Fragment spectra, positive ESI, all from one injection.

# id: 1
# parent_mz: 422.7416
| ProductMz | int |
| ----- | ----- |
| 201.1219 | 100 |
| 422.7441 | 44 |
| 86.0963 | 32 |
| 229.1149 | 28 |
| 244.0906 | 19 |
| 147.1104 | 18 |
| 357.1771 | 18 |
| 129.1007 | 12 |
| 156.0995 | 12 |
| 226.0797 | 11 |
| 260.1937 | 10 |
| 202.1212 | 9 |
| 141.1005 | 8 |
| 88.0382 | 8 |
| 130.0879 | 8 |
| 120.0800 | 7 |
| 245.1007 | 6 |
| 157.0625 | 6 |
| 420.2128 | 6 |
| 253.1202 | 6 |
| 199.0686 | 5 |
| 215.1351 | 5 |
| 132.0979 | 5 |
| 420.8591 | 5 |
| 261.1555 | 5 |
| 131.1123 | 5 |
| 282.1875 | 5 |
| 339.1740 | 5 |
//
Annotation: Fragments with one fitting formula: 147.1104 C6H15N2O2+, 120.0800 C8H10N+, 88.0382 C3H6NO2+, 86.0963 C5H12N+. Commonly read as 86.0963 (leucine or isoleucine immonium), though other structures fit. No confident formula. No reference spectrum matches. Retention time: 2.9 min.

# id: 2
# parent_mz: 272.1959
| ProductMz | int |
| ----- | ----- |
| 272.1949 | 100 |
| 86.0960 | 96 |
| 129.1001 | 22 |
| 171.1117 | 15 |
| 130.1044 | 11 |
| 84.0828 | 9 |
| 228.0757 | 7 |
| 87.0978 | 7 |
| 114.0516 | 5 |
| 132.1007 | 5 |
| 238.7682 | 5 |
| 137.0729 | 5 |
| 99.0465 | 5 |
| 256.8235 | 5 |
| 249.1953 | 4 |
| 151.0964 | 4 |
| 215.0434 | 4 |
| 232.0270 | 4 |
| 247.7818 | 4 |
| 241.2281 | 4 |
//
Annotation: Best ion formula, uncertain: C13H26N3O3+. This ion alone may not settle the call. (p = 0.68). Retention time: 3.0 min.
Assigned peaks: 86.0960 C5H12N+; 129.1001 C6H13N2O+; 132.1007 C6H14NO2+; 171.1117 C8H15N2O2+; 272.1949 precursor

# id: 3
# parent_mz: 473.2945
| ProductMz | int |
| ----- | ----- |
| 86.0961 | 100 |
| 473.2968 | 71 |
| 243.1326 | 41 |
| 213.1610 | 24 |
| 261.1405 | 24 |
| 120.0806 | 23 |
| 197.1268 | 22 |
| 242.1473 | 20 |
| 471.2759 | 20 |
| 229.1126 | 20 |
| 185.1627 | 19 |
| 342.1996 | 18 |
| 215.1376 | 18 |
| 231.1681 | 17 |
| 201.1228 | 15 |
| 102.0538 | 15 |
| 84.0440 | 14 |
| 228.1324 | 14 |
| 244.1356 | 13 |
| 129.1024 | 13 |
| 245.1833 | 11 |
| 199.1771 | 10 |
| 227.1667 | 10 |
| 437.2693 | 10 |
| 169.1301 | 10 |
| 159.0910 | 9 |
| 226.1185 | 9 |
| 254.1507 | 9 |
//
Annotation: Fragments with one fitting formula: 120.0806 C8H10N+, 102.0538 C4H8NO2+, 86.0961 C5H12N+, 84.0440 C4H6NO+. Commonly read as 120.0806 (phenylalanine immonium), 86.0961 (leucine or isoleucine immonium), though other structures fit. Candidate ion formulas, none certain: C22H41N4O7+ (92% of fragment height). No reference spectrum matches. Retention time: 3.0 min.

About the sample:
Species: Mus musculus
MS platform: maXis
Material: feces
Antibiotics: none
Time: 6 months
Method: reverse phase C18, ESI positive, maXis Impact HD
Extract: ethanol-water (9:1)
Genotype: wild type
Strain: C57Bl/6
Treatment: normal chow diet
Study: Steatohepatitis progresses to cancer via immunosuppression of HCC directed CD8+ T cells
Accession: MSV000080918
